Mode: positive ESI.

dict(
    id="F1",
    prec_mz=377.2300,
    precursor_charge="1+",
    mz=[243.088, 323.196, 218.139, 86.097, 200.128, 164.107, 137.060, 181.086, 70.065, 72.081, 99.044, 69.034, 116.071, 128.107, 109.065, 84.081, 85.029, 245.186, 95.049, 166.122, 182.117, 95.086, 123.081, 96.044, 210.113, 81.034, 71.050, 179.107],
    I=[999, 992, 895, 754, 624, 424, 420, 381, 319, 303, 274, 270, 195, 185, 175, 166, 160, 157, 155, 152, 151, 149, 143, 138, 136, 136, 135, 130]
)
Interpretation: Fragments with one fitting formula: 116.071 C5H10NO2+, 99.044 C5H7O2+, 86.097 C5H12N+, 85.029 C4H5O2+, 84.081 C5H10N+, 72.081 C4H10N+, 70.065 C4H8N+, 69.034 C4H5O+. Often a marker: 86.097 (leucine or isoleucine immonium), 84.081 (lysine or pipecolate immonium), 70.065 (proline immonium); isomers are possible. No confident formula. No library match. Observed at 2.0 min.

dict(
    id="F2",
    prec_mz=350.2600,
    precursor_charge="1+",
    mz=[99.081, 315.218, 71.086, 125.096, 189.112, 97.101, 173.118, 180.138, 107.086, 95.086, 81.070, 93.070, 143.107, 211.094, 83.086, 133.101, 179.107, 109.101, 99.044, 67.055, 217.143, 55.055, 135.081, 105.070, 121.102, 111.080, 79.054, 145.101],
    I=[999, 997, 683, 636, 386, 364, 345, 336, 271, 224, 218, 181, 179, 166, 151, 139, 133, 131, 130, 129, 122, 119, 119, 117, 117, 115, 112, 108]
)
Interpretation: Fragments with one fitting formula: 143.107 C8H15O2+, 107.086 C8H11+, 99.081 C6H11O+, 97.101 C7H13+, 95.086 C7H11+, 93.070 C7H9+, 81.070 C6H9+, 71.086 C5H11+. No confident formula. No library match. Observed at 4.8 min.

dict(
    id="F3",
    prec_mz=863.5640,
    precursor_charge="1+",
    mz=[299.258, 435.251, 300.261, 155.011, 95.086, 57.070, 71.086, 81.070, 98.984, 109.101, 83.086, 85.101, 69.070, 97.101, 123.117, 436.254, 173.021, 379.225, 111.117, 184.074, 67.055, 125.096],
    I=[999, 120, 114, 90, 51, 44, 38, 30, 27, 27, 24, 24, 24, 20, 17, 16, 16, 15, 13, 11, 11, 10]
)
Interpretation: Likely formula C25H40O5 ([2M+Na]+, ion C50H80NaO10+). Another ion of the same compound would help confirm this. Observed at 5.0 min.

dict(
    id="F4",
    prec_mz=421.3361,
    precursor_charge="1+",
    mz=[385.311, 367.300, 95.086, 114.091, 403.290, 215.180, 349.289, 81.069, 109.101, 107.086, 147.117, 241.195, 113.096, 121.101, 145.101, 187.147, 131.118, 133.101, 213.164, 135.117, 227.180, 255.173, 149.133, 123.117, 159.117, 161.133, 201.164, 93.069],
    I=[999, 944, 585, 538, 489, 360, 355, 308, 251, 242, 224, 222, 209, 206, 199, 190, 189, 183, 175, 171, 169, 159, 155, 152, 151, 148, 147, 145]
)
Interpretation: Fragments with one fitting formula: 147.117 C11H15+, 145.101 C11H13+, 114.091 C6H12NO+, 113.096 C7H13O+, 109.101 C8H13+, 107.086 C8H11+, 95.086 C7H11+, 81.069 C6H9+. No confident formula. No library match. Observed at 4.5 min.

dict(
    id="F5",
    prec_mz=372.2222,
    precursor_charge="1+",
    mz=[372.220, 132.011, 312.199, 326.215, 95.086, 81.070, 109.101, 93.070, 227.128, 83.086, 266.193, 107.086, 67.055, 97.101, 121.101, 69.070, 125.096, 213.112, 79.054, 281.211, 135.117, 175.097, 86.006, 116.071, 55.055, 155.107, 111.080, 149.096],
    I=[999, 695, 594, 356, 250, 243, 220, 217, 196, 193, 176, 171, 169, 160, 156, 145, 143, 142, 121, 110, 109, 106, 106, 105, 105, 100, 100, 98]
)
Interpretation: Peaks explained: 326.215 C18H32NO2S+, 312.199 C17H30NO2S+, 132.011 C4H6NO2S+, 95.086 C7H11+. Likely formula C19H33NO4S ([M+H]+, ion C19H34NO4S+). Observed at 4.6 min.

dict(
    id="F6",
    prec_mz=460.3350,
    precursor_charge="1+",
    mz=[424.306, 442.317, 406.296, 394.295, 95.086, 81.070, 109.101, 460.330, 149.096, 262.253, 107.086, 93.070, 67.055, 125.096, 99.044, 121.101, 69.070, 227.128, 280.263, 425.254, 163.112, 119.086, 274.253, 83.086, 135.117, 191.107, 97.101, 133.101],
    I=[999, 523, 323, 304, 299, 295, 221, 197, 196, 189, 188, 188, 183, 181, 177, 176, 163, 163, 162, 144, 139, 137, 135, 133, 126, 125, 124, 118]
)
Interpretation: Fragments with one fitting formula: 149.096 C10H13O+, 109.101 C8H13+, 107.086 C8H11+, 99.044 C5H7O2+, 95.086 C7H11+, 93.070 C7H9+, 81.070 C6H9+, 67.055 C5H7+. No confident formula. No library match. Observed at 4.7 min.

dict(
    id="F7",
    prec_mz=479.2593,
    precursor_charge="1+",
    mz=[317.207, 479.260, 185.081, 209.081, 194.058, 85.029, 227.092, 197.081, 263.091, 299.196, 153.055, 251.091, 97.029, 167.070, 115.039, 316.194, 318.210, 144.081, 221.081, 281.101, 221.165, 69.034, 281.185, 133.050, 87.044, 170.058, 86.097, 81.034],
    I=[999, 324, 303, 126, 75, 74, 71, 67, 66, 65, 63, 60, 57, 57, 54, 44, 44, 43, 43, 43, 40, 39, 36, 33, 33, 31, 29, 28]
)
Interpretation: Precursor loses C6H10O5 to 317.207. Fragments with one fitting formula: 153.055 C8H9O3+, 115.039 C5H7O3+, 97.029 C5H5O2+, 85.029 C4H5O2+. No confident formula. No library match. Observed at 1.6 min.

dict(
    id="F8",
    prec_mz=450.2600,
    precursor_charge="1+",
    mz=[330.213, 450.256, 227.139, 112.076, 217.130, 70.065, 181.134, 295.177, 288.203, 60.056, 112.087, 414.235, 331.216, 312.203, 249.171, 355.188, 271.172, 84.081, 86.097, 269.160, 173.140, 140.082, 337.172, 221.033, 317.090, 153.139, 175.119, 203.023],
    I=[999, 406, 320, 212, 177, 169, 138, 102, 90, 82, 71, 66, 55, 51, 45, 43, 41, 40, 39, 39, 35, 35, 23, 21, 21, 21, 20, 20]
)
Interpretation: Fragments with one fitting formula: 112.087 C5H10N3+, 70.065 C4H8N+. Often a marker: 70.065 (proline immonium); isomers are possible. No confident formula. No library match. Observed at 0.9 min.

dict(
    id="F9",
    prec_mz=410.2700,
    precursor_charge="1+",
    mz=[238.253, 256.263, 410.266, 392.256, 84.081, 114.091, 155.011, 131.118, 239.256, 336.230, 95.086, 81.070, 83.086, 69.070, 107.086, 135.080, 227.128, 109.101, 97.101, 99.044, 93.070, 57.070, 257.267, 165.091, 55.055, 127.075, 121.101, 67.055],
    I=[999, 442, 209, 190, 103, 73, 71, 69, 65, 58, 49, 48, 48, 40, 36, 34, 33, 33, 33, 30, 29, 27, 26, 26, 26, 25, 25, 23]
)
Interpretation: Tentative formulas, best first: C26H36NO3+, score 0.85. Assuming C26H36NO3+: assigned ions: 114.091 C6H12NO+, 95.086 C7H11+, 84.081 C5H10N+, 83.086 C6H11+, 81.070 C6H9+, 69.070 C5H9+. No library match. Observed at 4.9 min.

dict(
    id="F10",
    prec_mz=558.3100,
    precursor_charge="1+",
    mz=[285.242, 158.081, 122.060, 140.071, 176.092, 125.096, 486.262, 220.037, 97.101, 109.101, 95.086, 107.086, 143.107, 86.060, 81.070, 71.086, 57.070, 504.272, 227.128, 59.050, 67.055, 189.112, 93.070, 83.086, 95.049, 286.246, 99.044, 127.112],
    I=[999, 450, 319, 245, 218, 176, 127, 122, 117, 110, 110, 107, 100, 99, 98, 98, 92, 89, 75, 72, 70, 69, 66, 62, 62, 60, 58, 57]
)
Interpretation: Fragments with one fitting formula: 158.081 C7H12NO3+, 143.107 C8H15O2+, 140.071 C7H10NO2+, 122.060 C7H8NO+, 109.101 C8H13+, 107.086 C8H11+, 97.101 C7H13+, 95.086 C7H11+. Tentative formulas, best first: C28H48NO8S+, score 0.26. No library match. Observed at 4.8 min.

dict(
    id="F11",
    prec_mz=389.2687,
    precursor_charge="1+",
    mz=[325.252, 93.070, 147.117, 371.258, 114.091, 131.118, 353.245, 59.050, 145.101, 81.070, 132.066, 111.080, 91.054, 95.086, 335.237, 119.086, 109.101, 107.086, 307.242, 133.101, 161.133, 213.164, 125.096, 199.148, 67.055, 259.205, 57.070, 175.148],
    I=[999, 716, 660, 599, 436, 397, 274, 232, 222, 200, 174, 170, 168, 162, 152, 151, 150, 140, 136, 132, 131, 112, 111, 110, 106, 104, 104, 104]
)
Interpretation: Precursor loses H2O to 371.258, 3 H2O to 335.237, CH2O2 + H2O to 325.252. Assigned ions: 325.252 C23H33O+, 93.070 C7H9+. Likely formula C24H36O4 ([M+H]+, ion C24H37O4+). Likely class: Steroids and steroid derivatives. Observed at 4.9 min.
Chance of each structure for C24H36O4 [M+H]+: 0.30 3,12-Diketocholanic acid, CC(CCC(=O)O)C1CCC2C3CCC4CC(=O)CCC4(C)C3CC(=O)C12C; 0.70 not listed

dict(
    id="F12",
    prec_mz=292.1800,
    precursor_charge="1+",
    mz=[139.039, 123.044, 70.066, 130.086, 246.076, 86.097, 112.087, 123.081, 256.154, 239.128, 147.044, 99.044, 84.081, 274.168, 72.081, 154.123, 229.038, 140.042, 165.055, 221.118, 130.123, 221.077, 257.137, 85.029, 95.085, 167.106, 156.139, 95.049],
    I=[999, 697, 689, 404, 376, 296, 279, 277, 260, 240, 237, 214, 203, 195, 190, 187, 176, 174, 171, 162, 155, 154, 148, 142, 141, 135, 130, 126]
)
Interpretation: Fragments with one fitting formula: 154.123 C9H16NO+, 130.086 C6H12NO2+, 112.087 C5H10N3+, 99.044 C5H7O2+, 86.097 C5H12N+, 84.081 C5H10N+, 72.081 C4H10N+, 70.066 C4H8N+. Often a marker: 86.097 (leucine or isoleucine immonium), 84.081 (lysine or pipecolate immonium), 70.066 (proline immonium); isomers are possible. No confident formula. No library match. Observed at 1.2 min.

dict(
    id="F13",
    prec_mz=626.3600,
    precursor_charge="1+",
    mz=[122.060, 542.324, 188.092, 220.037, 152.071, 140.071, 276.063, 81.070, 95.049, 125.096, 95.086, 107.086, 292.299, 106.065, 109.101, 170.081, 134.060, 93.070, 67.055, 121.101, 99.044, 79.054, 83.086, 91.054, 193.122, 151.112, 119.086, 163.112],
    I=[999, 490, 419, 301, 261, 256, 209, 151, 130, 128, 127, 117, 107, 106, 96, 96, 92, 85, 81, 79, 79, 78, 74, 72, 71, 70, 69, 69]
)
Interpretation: Fragments with one fitting formula: 152.071 C8H10NO2+, 140.071 C7H10NO2+, 122.060 C7H8NO+, 107.086 C8H11+, 106.065 C7H8N+, 95.086 C7H11+, 95.049 C6H7O+, 81.070 C6H9+. Tentative formulas, best first: C36H53NO6P+, score 0.16. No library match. Observed at 5.2 min.

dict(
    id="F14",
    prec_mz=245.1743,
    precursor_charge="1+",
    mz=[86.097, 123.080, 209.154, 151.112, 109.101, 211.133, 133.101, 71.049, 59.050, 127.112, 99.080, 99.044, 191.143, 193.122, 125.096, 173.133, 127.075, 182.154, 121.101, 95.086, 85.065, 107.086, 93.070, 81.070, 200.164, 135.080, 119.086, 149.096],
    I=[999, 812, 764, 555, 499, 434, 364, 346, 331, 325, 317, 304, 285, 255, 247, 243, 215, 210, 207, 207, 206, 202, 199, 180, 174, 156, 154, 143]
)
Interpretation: Precursor loses 2 H2O to 209.154, 3 H2O to 191.143. Fragments with one fitting formula: 127.112 C8H15O+, 127.075 C7H11O2+, 109.101 C8H13+, 99.080 C6H11O+, 99.044 C5H7O2+, 86.097 C5H12N+, 71.049 C4H7O+, 59.050 C3H7O+. Often a marker: 86.097 (leucine or isoleucine immonium); isomers are possible. No confident formula. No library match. Observed at 2.3 min.

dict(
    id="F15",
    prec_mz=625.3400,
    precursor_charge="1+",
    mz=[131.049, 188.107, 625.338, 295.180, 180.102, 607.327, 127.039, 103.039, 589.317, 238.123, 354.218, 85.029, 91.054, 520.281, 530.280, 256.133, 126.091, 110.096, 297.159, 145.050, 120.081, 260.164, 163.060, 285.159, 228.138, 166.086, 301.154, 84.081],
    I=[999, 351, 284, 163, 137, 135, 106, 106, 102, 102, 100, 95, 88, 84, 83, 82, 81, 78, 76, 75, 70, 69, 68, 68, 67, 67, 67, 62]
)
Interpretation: Fragments with one fitting formula: 120.081 C8H10N+, 110.096 C7H12N+, 103.039 C4H7O3+, 91.054 C7H7+, 85.029 C4H5O2+, 84.081 C5H10N+. Tentative formulas, best first: C35H50N2O6P+, score 0.12. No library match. Observed at 3.5 min.

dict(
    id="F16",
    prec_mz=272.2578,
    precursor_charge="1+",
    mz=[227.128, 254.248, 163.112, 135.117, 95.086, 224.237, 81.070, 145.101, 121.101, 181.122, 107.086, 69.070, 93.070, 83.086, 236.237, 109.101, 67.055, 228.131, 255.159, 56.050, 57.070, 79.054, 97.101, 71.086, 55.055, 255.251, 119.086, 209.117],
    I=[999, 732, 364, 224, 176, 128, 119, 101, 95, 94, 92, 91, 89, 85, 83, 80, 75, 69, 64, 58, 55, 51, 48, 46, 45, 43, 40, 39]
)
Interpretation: Precursor loses H2O to 254.248. Fragment formulas: 254.248 C16H32NO+, 135.117 C10H15+. Tentative composition C16H34NO2+. Observed at 4.6 min.

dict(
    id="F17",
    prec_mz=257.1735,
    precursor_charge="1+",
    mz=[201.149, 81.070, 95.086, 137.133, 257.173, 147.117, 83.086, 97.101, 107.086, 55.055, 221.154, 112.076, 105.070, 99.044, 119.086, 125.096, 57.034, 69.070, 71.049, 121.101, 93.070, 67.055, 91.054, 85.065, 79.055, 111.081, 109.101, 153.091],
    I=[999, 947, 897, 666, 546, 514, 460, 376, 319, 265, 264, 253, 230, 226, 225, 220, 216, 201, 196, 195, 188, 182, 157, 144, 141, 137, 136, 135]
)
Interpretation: Fragments with one fitting formula: 137.133 C10H17+, 107.086 C8H11+, 99.044 C5H7O2+, 97.101 C7H13+, 95.086 C7H11+, 83.086 C6H11+, 81.070 C6H9+, 55.055 C4H7+. No confident formula. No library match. Observed at 3.4 min.

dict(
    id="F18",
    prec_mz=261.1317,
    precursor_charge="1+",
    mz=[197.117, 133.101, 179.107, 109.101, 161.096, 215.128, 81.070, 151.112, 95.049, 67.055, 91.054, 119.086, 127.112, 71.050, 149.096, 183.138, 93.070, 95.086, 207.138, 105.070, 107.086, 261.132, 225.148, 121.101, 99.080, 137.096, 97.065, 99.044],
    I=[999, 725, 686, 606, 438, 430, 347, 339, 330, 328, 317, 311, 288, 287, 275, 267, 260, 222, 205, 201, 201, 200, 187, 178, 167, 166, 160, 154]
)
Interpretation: Assigned ions: 197.117 C11H17O3+, 179.107 C11H15O2+, 161.096 C11H13O+, 109.101 C8H13+. Likely formula C12H20O6 ([M+H]+, ion C12H21O6+). Observed at 2.7 min.

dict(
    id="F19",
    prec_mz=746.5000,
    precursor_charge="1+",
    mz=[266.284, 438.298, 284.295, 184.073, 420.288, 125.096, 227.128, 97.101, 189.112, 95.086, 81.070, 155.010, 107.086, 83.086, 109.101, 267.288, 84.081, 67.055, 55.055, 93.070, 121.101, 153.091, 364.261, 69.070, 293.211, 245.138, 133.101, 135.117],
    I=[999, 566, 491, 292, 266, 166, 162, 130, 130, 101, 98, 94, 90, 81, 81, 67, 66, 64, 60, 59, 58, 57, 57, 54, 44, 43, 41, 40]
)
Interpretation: Fragments with one fitting formula: 109.101 C8H13+, 107.086 C8H11+, 97.101 C7H13+, 95.086 C7H11+, 84.081 C5H10N+, 83.086 C6H11+, 81.070 C6H9+, 67.055 C5H7+. Tentative formulas, best first: C46H68NO7+, score 0.29; C39H73NO10P+, score 0.08. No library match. Observed at 5.2 min.

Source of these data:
Sample origin: Homo sapiens
Acquired on: Q Exactive
Study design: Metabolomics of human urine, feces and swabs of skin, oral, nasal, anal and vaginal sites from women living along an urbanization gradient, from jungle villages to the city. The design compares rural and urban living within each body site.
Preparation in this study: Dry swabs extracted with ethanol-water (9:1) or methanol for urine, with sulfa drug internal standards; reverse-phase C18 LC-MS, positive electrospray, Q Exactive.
Sample metadata: material: feces; clinical group: healthy; extract: ethanol-water (9:1); method: C18 positive ESI, Q Exactive
Data set: Amerindians UrbanizationGradient
